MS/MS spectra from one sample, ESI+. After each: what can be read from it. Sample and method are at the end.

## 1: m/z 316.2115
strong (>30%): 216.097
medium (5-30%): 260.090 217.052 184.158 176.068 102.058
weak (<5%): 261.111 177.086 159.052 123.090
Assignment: Ion formula C16H30NO5+; adduct and structure open. A better scan would help confirm this. Retention time: 188 s.

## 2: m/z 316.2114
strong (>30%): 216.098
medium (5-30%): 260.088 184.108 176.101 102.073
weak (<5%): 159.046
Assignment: Ion formula C16H30NO5+; adduct and structure open. A better scan would help confirm this. Retention time: 189 s.

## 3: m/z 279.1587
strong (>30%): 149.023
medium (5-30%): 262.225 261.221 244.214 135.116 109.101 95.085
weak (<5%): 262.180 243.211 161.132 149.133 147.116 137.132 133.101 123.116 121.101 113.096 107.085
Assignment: C16H23O4+; most likely C16H22O4 as [M+H]+. No structure assigned. Class: Benzene and substituted derivatives. Confidence 0.91. Retention time: 189 s.
Peak formulas, by exact mass: 95.085 = C7H11+ (loss of C9H12O4) | 109.101 = C8H13+ (loss of C8H10O4) | 121.101 = C9H13+ (loss of C7H10O4) | 123.116 = C9H15+ (loss of C7H8O4) | 135.116 = C10H15+ (loss of C6H8O4) | 149.023 = C8H5O3+ (loss of C8H18O)
Possible structures for C16H22O4 [M+H]+ (probability): Dibutyl phthalate, CCCCOC(=O)c1ccccc1C(=O)OCCCC 30% | Diisobutyl phthalate, CC(C)COC(=O)c1ccccc1C(=O)OCC(C)C 7% | MEHP, CCCCC(CC)COC(=O)c1ccccc1C(=O)O 5% | other 58%

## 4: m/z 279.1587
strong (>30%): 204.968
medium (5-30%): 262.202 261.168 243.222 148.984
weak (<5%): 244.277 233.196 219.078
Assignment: Ion formula C16H23O4+; adduct and structure open. A better scan would help confirm this. Much of the strong signal is not assigned to this ion. Retention time: 190 s.

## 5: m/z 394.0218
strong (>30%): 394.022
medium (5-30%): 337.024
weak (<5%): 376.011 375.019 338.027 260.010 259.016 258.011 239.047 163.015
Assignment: Not annotated. Retention time: 190 s.

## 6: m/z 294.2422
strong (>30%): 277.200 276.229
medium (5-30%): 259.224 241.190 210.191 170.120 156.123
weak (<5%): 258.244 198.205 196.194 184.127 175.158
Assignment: Ion formula C18H32NO2+; adduct and structure open. A better scan would help confirm this. Much of the strong signal is not assigned to this ion. Retention time: 195 s.

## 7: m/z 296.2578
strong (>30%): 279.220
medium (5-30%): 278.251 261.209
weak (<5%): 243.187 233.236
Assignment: Ion formula C18H34NO2+; adduct and structure open. Retention time: 199 s.

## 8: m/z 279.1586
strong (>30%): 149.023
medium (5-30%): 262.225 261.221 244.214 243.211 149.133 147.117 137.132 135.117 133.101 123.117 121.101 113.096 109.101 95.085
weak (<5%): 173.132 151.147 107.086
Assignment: C16H23O4+; most likely C16H22O4 as [M+H]+. No structure assigned. A better scan would help confirm this. Confidence 0.92. Retention time: 200 s.
Peak formulas, by exact mass: 95.085 = C7H11+ (loss of C9H12O4) | 107.086 = C8H11+ (loss of C8H12O4) | 109.101 = C8H13+ (loss of C8H10O4) | 113.096 = C7H13O+ (loss of C9H10O3) | 121.101 = C9H13+ (loss of C7H10O4) | 123.117 = C9H15+ (loss of C7H8O4) | 133.101 = C10H13+ (loss of C6H10O4) | 135.117 = C10H15+ (loss of C6H8O4) | 137.132 = C10H17+ (loss of C6H6O4) | 147.117 = C11H15+ (loss of C5H8O4) | 149.023 = C8H5O3+ (loss of C8H18O) | 149.133 = C11H17+ (loss of C5H6O4) | 151.147 = C11H19+ (loss of C5H4O4) | 173.132 = C13H17+ (loss of C3H6O4)
Possible structures for C16H22O4 [M+H]+ (probability): Dibutyl phthalate, CCCCOC(=O)c1ccccc1C(=O)OCCCC 13% | other 87%

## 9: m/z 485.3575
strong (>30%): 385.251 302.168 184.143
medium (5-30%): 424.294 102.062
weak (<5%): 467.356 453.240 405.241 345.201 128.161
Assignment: Ion formula C26H49N2O6+; adduct and structure open. A better scan would help confirm this. Much of the strong signal is not assigned to this ion. Retention time: 203 s.

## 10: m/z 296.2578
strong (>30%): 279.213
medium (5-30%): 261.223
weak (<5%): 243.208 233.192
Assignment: Ion formula C18H34NO2+; adduct and structure open. A better scan would help confirm this. Much of the strong signal is not assigned to this ion. Retention time: 205 s.

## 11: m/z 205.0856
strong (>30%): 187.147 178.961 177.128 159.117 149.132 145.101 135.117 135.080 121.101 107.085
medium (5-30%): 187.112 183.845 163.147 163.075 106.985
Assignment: Best ion formula, uncertain: C12H13O3+. A better scan would help confirm this. Retention time: 208 s.

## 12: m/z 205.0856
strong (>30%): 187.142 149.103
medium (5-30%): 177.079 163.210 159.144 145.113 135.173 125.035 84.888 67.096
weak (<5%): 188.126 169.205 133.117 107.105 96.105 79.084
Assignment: Best ion formula, uncertain: C12H13O3+. A better scan would help confirm this. Much of the strong signal is not assigned to this ion. Retention time: 208 s.

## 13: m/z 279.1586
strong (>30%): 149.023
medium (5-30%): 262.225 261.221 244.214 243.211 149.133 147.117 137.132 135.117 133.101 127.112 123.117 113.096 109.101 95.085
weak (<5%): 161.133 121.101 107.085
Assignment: C16H23O4+; most likely C16H22O4 as [M+H]+. No structure assigned. A better scan would help confirm this. Confidence 0.92. Retention time: 209 s.
Peak formulas, by exact mass: 95.085 = C7H11+ (loss of C9H12O4) | 109.101 = C8H13+ (loss of C8H10O4) | 113.096 = C7H13O+ (loss of C9H10O3) | 121.101 = C9H13+ (loss of C7H10O4) | 123.117 = C9H15+ (loss of C7H8O4) | 127.112 = C8H15O+ (loss of C8H8O3) | 133.101 = C10H13+ (loss of C6H10O4) | 135.117 = C10H15+ (loss of C6H8O4) | 137.132 = C10H17+ (loss of C6H6O4) | 147.117 = C11H15+ (loss of C5H8O4) | 149.023 = C8H5O3+ (loss of C8H18O) | 149.133 = C11H17+ (loss of C5H6O4)
Possible structures for C16H22O4 [M+H]+ (probability): Dibutyl phthalate, CCCCOC(=O)c1ccccc1C(=O)OCCCC 13% | other 87%

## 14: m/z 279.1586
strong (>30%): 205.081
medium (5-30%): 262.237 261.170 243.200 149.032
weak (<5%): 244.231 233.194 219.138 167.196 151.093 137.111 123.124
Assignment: Ion formula C16H23O4+; adduct and structure open. A better scan would help confirm this. Much of the strong signal is not assigned to this ion. Retention time: 210 s.

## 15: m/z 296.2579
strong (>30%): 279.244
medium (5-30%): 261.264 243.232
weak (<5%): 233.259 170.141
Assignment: Ion formula C18H34NO2+; adduct and structure open. A better scan would help confirm this. Much of the strong signal is not assigned to this ion. Retention time: 215 s.

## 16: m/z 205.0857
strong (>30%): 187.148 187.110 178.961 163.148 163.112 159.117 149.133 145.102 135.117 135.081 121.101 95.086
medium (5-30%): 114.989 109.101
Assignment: Best ion formula, uncertain: C12H13O3+. A better scan would help confirm this. Retention time: 216 s.

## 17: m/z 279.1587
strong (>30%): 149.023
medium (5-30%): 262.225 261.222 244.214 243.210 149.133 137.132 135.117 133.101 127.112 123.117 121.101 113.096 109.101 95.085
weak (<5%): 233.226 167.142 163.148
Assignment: C16H23O4+; most likely C16H22O4 as [M+H]+. No structure assigned. Class: Benzene and substituted derivatives. Confidence 0.94. Retention time: 219 s.
Peak formulas, by exact mass: 95.085 = C7H11+ (loss of C9H12O4) | 109.101 = C8H13+ (loss of C8H10O4) | 113.096 = C7H13O+ (loss of C9H10O3) | 121.101 = C9H13+ (loss of C7H10O4) | 123.117 = C9H15+ (loss of C7H8O4) | 127.112 = C8H15O+ (loss of C8H8O3) | 133.101 = C10H13+ (loss of C6H10O4) | 135.117 = C10H15+ (loss of C6H8O4) | 137.132 = C10H17+ (loss of C6H6O4) | 149.023 = C8H5O3+ (loss of C8H18O) | 149.133 = C11H17+ (loss of C5H6O4) | 163.148 = C12H19+ (loss of C4H4O4) | 167.142 = C11H19O+ (loss of C5H4O3)
Possible structures for C16H22O4 [M+H]+ (probability): Dibutyl phthalate, CCCCOC(=O)c1ccccc1C(=O)OCCCC 30% | Diisobutyl phthalate, CC(C)COC(=O)c1ccccc1C(=O)OCC(C)C 10% | MEHP, CCCCC(CC)COC(=O)c1ccccc1C(=O)O 4% | other 56%

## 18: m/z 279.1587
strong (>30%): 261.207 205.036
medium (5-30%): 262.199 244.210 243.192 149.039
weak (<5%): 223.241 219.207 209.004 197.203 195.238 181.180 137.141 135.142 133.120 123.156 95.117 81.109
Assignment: Ion formula C16H23O4+; adduct and structure open. A better scan would help confirm this. Much of the strong signal is not assigned to this ion. Retention time: 219 s.

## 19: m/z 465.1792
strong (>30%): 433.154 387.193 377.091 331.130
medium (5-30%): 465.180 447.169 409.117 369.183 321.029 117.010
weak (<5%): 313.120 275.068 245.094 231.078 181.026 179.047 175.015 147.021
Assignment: Candidate ion formulas, none certain: C20H35O8P2+ (100% of fragment height). If right, neutral C20H34O8P2, [M+H]+. Under C20H35O8P2+: peaks explained: 447.169 C20H33O7P2+, 433.154 C19H31O7P2+, 409.117 C16H27O8P2+, 377.091 C15H23O7P2+, 369.183 C19H30O5P+, 321.029 C11H15O7P2+, 313.120 C15H22O5P+, 181.026 C5H10O5P+. Neutral losses: CH4O to 433.154, C4H8 to 409.117. Retention time: 221 s.

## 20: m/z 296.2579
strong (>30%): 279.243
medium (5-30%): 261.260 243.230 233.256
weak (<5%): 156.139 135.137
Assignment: Ion formula C18H34NO2+; adduct and structure open. A better scan would help confirm this. Much of the strong signal is not assigned to this ion. Retention time: 225 s.

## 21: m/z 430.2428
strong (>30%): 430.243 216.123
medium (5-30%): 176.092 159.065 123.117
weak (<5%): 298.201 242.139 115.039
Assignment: [M+H]+ of C21H35NO8, probably COC(=O)CCC(=O)OCCN1C(C)(C)CC(OC(=O)CCC(=O)OC)CC1(C)C. Confidence 0.77. Retention time: 226 s.
Peak formulas, by exact mass: 123.117 = C9H15+ | 159.065 = C7H11O4+ from *CCOC(=O)CCC(=O)OC | 176.092 = C7H14NO4+ | 216.123 = C10H18NO4+ | 242.139 = C12H20NO4+ (loss of C9H16O4) | 430.243 = C21H36NO8+ precursor
Possible structures for C21H35NO8 [M+H]+ (probability): COC(=O)CCC(=O)OCCN1C(C)(C)CC(OC(=O)CCC(=O)OC)CC1(C)C 77% | other 23%

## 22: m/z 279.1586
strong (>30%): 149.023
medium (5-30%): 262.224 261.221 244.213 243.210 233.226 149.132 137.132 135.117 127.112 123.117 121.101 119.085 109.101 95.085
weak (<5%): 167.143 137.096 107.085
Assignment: C16H23O4+; most likely C16H22O4 as [M+H]+. No structure assigned. A better scan would help confirm this. Confidence 0.93. Retention time: 227 s.
Peak formulas, by exact mass: 95.085 = C7H11+ (loss of C9H12O4) | 109.101 = C8H13+ (loss of C8H10O4) | 119.085 = C9H11+ (loss of C7H12O4) | 121.101 = C9H13+ (loss of C7H10O4) | 123.117 = C9H15+ (loss of C7H8O4) | 127.112 = C8H15O+ (loss of C8H8O3) | 135.117 = C10H15+ (loss of C6H8O4) | 137.132 = C10H17+ (loss of C6H6O4) | 149.023 = C8H5O3+ (loss of C8H18O) | 149.132 = C11H17+ (loss of C5H6O4) | 167.143 = C11H19O+ (loss of C5H4O3)
Possible structures for C16H22O4 [M+H]+ (probability): Dibutyl phthalate, CCCCOC(=O)c1ccccc1C(=O)OCCCC 14% | Diisobutyl phthalate, CC(C)COC(=O)c1ccccc1C(=O)OCC(C)C 3% | other 83%

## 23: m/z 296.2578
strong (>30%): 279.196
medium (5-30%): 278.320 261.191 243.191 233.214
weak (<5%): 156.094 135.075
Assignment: Ion formula C18H34NO2+; adduct and structure open. A better scan would help confirm this. Much of the strong signal is not assigned to this ion. Retention time: 232 s.

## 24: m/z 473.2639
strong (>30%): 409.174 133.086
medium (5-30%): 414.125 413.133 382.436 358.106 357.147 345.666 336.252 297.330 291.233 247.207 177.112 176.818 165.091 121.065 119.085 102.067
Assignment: Low-mass fragments fit 165.091 C10H13O2+, 133.086 C6H13O3+, 121.065 C8H9O+, 119.085 C9H11+. Retention time: 233 s.

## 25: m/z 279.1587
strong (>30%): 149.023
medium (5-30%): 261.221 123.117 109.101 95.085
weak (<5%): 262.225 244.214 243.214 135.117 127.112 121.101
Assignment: [M+H]+ of C16H22O4; a weak lead is Dibutyl phthalate, CCCCOC(=O)c1ccccc1C(=O)OCCCC or something close to it. Class: Benzene and substituted derivatives. Confidence 0.50. Retention time: 239 s.
Peak formulas, by exact mass: 95.085 = C7H11+ (loss of C9H12O4) | 109.101 = C8H13+ (loss of C8H10O4) | 123.117 = C9H15+ (loss of C7H8O4) | 149.023 = C8H5O3+ (loss of C8H18O)
Possible structures for C16H22O4 [M+H]+ (probability): Dibutyl phthalate, CCCCOC(=O)c1ccccc1C(=O)OCCCC 50% | Diisobutyl phthalate, CC(C)COC(=O)c1ccccc1C(=O)OCC(C)C 7% | MEHP, CCCCC(CC)COC(=O)c1ccccc1C(=O)O 5% | other 38%

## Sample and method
Acquired on: LTQ Velos ETD
Run type: pooled QC
Method: lipidomics LC-MS/MS positive mode
Project: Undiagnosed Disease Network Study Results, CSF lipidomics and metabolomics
